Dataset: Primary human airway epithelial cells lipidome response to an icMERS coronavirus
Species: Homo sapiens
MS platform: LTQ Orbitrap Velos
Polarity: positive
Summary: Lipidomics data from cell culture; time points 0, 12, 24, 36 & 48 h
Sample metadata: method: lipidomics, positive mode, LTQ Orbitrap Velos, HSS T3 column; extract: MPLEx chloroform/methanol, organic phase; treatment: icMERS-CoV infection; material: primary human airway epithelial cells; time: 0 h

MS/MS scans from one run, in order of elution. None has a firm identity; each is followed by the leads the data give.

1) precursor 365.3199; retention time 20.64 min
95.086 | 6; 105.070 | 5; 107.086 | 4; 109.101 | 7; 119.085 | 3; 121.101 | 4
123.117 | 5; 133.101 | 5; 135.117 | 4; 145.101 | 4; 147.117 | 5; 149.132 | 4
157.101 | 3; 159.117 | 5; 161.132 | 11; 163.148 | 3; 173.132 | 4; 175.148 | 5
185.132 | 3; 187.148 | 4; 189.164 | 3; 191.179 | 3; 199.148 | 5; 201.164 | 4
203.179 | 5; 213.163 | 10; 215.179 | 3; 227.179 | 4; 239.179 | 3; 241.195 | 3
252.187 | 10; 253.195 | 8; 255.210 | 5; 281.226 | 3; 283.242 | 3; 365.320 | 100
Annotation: Ion formula probably C27H41+. Estimated probability 0.88.

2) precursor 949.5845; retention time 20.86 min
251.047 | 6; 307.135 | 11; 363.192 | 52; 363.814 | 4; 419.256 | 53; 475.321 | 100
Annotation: Ion formula probably C56H87O8P2+. A better scan would help confirm this.

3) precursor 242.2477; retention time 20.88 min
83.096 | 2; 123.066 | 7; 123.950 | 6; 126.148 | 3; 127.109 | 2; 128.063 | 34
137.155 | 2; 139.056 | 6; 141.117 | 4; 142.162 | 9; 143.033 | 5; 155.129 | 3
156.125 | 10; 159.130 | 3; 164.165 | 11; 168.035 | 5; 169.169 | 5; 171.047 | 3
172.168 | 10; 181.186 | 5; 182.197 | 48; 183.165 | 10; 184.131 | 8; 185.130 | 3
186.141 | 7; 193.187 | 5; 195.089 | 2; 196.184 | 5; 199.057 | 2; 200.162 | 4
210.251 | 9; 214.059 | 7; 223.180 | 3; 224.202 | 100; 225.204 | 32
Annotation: Formula: undetermined. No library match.

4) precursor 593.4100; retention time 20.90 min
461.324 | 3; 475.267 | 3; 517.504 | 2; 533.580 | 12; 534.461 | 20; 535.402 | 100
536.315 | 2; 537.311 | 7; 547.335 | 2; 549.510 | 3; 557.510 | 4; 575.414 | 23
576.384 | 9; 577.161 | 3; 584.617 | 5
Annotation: Candidate ion formulas, none certain: C40H53N2O2+ (score 0.10, explains 26%). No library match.

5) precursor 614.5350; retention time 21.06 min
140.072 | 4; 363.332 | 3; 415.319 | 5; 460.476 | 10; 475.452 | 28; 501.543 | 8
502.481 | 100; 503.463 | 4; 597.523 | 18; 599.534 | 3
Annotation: Candidate ion formulas, none certain: C36H72NO6+ (score 0.13, explains 26%). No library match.

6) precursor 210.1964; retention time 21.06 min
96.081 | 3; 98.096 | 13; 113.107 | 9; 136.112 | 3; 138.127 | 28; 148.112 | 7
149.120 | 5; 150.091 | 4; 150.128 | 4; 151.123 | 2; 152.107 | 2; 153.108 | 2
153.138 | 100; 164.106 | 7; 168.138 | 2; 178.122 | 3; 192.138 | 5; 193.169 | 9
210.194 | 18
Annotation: Likely formula C12H23N3 ([M+H]+, ion C12H24N3+). Estimated probability 0.85.

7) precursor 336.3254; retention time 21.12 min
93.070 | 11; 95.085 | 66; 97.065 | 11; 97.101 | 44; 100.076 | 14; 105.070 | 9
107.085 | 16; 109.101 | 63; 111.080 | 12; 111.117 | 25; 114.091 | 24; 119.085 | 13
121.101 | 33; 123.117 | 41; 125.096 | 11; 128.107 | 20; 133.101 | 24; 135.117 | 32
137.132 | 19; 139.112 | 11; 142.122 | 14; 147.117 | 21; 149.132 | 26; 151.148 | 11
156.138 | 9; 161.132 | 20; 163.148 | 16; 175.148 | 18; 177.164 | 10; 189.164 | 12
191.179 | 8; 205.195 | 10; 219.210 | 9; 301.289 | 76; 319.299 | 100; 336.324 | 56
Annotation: Mass differences fit NH3 to 319.299, H2O + NH3 to 301.289. Tentatively the lipid FA 22:2 amide (C22H41NO, [M+H]+). Estimated probability 0.80.

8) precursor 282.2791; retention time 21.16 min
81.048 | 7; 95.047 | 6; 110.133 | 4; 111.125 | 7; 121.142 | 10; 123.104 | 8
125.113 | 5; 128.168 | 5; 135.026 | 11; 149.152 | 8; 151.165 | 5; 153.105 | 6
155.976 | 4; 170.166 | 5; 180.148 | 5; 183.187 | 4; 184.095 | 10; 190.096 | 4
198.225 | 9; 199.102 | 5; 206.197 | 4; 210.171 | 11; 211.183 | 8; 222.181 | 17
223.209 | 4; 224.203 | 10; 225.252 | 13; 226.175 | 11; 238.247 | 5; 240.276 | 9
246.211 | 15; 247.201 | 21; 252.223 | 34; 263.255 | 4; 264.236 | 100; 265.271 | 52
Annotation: Ion formula probably C18H36NO+. Much of the strong signal is not assigned to this ion.

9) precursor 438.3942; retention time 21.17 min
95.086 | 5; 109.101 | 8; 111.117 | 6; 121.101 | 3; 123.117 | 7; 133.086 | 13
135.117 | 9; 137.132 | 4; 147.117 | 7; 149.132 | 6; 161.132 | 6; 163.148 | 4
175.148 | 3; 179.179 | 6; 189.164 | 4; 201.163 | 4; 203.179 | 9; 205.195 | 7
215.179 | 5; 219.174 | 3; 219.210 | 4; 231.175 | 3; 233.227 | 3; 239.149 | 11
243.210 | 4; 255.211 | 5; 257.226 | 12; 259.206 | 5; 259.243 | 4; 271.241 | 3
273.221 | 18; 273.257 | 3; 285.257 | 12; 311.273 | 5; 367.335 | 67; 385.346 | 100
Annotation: Likely formula C27H48O3 ([M+NH4]+, ion C27H52NO3+). Likely class: Steroids and steroid derivatives. Estimated probability 0.79.
Structure candidates for C27H48O3 [M+NH4]+, most likely first: Cholestane-3,5,6-triol, CC(C)CCCC(C)C1CCC2C3CC(O)C4(O)CC(O)CCC4(C)C3CCC12C 0.07; 5beta-Cholestane-3beta,7alpha,25-triol, CC(CCCC(C)(C)O)C1CCC2C3C(O)CC4CC(O)CCC4(C)C3CCC12C 0.04; 5beta-cholestane-3alpha,7alpha,12alpha-triol, CC(C)CCCC(C)C1CCC2C3C(O)CC4CC(O)CCC4(C)C3CC(O)C12C 0.04; none of these 0.85

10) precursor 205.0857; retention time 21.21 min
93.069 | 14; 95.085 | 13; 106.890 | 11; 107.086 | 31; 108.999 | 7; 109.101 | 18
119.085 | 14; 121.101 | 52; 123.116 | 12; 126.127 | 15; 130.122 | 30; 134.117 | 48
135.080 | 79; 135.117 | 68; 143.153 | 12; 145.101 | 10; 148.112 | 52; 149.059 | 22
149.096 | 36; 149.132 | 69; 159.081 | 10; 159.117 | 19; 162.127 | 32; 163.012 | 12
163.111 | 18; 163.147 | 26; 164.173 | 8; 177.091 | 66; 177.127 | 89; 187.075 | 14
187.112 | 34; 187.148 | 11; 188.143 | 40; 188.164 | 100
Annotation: Mass differences fit H2O to 187.075, CO to 177.091, C3H2O3 to 119.085. Ion formula probably C12H13O3+.

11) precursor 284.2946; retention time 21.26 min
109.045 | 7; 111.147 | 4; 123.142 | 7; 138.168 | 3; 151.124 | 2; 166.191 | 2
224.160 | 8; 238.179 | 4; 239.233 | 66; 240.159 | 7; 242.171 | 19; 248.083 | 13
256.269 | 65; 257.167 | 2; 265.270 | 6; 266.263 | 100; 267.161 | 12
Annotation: Ion formula probably C18H38NO+. Much of the strong signal is not assigned to this ion.

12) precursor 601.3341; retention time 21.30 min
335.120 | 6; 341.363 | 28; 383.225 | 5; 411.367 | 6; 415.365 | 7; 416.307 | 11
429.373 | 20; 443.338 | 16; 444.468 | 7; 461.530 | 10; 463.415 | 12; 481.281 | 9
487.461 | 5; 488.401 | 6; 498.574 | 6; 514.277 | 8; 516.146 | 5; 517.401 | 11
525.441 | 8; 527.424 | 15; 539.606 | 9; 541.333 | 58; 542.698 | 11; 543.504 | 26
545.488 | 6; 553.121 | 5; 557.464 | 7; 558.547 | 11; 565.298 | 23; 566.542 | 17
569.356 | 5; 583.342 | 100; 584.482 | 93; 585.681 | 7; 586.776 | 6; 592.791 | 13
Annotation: Composition C27H54O12P+; not identified further. Another ion of the same compound would help confirm this. Much of the strong signal is not assigned to this ion.

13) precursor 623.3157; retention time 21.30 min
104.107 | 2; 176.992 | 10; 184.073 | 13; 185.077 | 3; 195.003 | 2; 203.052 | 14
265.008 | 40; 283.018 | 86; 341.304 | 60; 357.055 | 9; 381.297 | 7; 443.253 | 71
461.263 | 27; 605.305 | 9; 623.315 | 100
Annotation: Mass differences fit H2O to 605.305, C6H10O5 to 461.263, C6H12O6 to 443.253. Probably LPI 18:0, C27H53O12P, as [M+Na]+. Estimated probability 0.74.

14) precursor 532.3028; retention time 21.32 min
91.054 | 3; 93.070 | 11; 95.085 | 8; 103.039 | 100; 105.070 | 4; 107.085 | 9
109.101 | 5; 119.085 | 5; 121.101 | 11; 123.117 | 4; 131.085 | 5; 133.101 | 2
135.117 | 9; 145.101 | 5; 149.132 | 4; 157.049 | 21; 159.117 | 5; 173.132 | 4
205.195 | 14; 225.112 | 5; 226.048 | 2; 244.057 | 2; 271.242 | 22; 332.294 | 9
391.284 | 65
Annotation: Mass differences fit C2H8NO4P to 391.284. Ion formula probably C26H47NO8P+. Likely class: Glycerophospholipids. Estimated probability 0.83.

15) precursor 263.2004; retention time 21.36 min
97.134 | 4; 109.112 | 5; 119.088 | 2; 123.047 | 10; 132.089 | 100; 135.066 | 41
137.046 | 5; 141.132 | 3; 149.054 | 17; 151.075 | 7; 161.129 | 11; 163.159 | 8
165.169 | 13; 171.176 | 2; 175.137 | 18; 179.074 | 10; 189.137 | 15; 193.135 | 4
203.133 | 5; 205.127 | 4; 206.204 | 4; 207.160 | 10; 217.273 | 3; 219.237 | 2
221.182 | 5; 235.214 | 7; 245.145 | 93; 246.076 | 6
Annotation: Composition C17H27O2+; not identified further. A better scan would help confirm this. Much of the strong signal is not assigned to this ion.

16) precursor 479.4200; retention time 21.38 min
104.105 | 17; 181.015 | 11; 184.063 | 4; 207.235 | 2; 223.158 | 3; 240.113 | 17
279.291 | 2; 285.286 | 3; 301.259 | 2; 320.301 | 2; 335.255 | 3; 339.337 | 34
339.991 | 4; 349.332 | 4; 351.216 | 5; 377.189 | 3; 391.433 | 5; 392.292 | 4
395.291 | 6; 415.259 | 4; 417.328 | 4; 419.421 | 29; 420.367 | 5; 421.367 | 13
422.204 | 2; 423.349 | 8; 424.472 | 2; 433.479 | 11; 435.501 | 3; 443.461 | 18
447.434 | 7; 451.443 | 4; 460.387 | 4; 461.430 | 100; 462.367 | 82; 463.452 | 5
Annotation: Ion formula probably C29H55N2O3+. A better scan would help confirm this. Much of the strong signal is not assigned to this ion.
